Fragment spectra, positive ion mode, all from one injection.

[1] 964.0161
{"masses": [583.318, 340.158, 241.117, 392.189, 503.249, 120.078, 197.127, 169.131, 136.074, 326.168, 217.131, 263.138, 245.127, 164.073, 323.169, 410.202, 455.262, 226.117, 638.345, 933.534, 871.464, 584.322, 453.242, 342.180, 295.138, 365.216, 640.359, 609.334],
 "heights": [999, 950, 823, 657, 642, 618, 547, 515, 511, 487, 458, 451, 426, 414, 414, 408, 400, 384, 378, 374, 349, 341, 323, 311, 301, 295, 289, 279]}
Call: Unassigned. RT = 309 s

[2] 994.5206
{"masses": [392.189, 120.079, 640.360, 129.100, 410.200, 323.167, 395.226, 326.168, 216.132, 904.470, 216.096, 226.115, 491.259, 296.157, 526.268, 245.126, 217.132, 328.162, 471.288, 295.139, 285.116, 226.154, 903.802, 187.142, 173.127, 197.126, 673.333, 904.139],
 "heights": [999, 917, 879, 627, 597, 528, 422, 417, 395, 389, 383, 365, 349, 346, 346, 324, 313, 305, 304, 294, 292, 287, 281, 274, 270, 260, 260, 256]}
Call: Unassigned. RT = 304 s

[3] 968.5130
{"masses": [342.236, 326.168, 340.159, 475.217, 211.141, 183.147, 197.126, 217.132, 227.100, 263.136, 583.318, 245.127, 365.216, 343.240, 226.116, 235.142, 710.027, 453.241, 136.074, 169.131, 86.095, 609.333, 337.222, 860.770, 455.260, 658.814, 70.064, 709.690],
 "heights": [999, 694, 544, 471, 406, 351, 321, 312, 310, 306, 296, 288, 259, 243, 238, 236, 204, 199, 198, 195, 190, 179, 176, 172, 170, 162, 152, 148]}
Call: Fragments with one fitting formula: 86.095 C5H12N+, 70.064 C4H8N+. RT = 293 s

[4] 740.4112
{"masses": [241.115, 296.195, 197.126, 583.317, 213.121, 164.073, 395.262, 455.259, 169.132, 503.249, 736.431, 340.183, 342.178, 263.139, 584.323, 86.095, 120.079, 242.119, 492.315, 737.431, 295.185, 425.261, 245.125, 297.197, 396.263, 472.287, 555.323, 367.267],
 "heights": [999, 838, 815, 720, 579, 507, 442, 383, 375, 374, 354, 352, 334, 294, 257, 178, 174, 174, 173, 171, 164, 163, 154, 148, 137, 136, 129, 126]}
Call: Fragments with one fitting formula: 86.095 C5H12N+. RT = 291 s

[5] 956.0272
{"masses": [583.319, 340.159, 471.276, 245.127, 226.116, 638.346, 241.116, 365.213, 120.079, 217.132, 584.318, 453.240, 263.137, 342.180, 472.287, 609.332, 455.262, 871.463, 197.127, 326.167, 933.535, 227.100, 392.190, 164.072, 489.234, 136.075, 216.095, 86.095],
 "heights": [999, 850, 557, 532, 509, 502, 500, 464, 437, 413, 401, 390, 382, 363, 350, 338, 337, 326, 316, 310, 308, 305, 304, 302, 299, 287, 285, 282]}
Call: Fragments with one fitting formula: 86.095 C5H12N+. RT = 304 s

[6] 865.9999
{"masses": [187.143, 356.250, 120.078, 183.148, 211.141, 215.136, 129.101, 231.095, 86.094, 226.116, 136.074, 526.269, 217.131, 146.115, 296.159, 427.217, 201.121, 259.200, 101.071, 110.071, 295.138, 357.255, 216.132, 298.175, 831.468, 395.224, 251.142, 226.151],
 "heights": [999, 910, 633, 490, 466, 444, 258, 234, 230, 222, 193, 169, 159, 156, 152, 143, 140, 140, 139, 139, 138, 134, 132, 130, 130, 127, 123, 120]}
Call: Fragments with one fitting formula: 101.071 C4H9N2O+, 86.094 C5H12N+. RT = 303 s

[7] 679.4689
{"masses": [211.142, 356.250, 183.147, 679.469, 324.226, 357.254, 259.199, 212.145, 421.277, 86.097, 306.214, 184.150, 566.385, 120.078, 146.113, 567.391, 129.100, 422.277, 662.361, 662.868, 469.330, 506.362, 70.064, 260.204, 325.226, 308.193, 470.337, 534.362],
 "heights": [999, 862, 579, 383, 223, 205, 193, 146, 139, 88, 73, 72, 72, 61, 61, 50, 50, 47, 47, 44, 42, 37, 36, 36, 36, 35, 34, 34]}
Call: Likely formula C35H62N6O7 ([M+H]+, ion C35H63N6O7+). RT = 291 s.
Peak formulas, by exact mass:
  679.469: C35H63N6O7+ (precursor)
  324.226: C17H30N3O3+
  259.199: C13H27N2O3+
  211.142: C11H19N2O2+
  183.147: C10H19N2O+
  86.097: C5H12N+

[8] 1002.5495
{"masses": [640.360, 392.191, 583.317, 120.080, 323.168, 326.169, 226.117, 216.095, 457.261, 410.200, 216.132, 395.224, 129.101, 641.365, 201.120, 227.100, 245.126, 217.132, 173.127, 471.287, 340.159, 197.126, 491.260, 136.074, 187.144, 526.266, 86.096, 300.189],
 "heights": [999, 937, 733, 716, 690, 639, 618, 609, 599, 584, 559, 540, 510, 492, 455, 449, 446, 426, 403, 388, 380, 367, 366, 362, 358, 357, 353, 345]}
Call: Fragments with one fitting formula: 86.096 C5H12N+. RT = 303 s

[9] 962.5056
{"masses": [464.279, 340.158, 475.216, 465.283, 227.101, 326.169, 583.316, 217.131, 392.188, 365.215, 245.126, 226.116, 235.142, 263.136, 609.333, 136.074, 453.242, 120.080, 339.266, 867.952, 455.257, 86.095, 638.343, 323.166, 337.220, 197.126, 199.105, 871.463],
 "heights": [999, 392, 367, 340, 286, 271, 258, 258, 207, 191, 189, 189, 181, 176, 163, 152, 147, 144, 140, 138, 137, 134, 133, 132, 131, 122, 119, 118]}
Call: Fragments with one fitting formula: 86.095 C5H12N+. RT = 296 s

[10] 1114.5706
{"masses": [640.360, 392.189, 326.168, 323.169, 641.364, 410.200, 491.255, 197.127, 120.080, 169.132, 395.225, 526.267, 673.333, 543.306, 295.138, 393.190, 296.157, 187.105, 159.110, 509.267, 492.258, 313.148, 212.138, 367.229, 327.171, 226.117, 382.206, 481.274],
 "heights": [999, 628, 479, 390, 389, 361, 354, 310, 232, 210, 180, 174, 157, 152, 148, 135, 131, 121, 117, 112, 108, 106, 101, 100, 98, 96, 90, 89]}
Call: Unassigned. RT = 304 s

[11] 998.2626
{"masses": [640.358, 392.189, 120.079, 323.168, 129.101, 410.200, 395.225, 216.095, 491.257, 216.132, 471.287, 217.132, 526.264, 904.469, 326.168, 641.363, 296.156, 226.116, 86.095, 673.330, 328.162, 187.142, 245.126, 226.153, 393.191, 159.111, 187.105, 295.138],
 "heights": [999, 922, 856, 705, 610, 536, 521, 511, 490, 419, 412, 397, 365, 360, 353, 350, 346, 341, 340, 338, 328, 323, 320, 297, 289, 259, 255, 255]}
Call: Fragments with one fitting formula: 86.095 C5H12N+. RT = 306 s

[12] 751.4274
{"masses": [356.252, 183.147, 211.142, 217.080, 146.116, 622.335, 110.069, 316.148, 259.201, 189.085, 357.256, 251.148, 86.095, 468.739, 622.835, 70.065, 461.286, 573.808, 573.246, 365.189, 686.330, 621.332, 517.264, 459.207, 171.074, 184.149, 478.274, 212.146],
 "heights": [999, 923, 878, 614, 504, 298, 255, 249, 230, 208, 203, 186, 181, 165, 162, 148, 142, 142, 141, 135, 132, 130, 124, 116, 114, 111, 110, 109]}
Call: Fragments with one fitting formula: 86.095 C5H12N+, 70.065 C4H8N+. RT = 292 s

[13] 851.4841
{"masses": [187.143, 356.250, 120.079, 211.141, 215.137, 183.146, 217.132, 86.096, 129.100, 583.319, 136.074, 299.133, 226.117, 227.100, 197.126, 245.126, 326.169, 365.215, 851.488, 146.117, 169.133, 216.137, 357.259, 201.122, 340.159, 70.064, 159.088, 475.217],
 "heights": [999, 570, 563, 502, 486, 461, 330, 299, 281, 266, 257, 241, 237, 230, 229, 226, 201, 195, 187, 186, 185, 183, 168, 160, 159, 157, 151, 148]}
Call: Fragments with one fitting formula: 86.096 C5H12N+, 70.064 C4H8N+. RT = 293 s

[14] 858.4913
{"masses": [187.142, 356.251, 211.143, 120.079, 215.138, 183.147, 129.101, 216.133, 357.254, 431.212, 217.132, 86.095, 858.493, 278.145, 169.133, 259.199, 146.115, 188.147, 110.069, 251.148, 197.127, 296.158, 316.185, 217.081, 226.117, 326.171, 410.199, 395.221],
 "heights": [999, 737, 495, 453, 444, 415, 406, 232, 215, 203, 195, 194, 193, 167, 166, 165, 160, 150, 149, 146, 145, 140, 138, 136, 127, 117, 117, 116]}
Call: Fragments with one fitting formula: 86.095 C5H12N+. RT = 301 s

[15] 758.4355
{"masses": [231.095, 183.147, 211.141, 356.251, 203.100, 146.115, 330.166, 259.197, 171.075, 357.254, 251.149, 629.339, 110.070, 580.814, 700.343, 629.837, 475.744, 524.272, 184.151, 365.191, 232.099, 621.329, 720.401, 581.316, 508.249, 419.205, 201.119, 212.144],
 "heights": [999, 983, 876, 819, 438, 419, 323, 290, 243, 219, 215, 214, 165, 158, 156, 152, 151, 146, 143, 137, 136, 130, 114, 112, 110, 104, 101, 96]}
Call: Unassigned. RT = 293 s

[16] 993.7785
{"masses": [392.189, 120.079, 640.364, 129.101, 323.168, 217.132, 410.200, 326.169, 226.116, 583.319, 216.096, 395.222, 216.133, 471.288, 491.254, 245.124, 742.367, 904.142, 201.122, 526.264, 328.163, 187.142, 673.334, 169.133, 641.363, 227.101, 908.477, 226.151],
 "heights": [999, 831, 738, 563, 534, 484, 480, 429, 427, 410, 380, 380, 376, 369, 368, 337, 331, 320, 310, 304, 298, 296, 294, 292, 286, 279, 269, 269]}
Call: Unknown. RT = 307 s

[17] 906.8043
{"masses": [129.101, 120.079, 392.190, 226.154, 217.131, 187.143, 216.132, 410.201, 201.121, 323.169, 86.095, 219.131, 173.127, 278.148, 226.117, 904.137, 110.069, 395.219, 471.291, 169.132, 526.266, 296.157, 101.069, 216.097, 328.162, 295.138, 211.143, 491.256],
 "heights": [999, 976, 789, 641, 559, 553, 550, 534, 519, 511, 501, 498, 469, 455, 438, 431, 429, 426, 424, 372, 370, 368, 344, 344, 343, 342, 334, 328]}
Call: Fragments with one fitting formula: 101.069 C4H9N2O+, 86.095 C5H12N+. RT = 308 s

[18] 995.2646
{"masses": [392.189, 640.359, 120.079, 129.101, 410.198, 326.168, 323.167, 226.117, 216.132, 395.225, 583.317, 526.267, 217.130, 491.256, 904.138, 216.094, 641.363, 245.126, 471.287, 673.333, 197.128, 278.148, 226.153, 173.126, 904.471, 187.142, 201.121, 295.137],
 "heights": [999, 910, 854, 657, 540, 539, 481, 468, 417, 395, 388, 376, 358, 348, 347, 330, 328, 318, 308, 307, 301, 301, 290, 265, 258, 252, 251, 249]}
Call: No confident match or formula. RT = 306 s

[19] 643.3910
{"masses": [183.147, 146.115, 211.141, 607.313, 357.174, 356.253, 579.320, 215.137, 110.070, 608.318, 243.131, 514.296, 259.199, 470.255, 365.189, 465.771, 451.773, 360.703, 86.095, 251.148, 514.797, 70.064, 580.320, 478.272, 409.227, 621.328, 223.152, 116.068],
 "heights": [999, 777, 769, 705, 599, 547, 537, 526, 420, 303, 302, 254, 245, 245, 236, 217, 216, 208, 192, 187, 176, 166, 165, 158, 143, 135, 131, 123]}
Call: Fragments with one fitting formula: 116.068 C5H10NO2+, 86.095 C5H12N+, 70.064 C4H8N+. RT = 289 s

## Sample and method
Organism or sample type: Mus musculus
Mass spectrometer: impact
Study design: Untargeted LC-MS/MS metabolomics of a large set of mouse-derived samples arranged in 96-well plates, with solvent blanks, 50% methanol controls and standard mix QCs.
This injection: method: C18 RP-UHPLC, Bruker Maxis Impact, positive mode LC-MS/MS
Keywords: GNPS, Metabolomics, mus musculus
Accession: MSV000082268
